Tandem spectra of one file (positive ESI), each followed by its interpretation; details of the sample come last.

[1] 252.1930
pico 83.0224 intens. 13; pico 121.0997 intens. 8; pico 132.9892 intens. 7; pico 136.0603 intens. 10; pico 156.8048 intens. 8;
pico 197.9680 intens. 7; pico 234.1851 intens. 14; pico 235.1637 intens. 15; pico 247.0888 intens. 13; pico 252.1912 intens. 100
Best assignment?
Formula: undetermined. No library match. tR 158 s.

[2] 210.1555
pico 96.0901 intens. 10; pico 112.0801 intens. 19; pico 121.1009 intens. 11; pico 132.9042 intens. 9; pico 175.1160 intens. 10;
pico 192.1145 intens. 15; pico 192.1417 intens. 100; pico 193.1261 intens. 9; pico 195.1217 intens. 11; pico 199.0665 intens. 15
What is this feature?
Formula: undetermined. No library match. tR 161 s.

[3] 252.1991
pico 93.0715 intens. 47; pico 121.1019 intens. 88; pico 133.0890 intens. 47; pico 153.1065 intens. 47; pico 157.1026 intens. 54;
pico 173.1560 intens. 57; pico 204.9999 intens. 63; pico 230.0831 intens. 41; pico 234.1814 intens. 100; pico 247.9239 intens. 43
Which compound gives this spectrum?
Formula: undetermined. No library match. tR 182 s.

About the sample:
Source given for the study: Homo sapiens
Acquired on: maXis
Study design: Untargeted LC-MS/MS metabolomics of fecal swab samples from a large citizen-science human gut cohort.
Project: AmericanGut3K dataset
MassIVE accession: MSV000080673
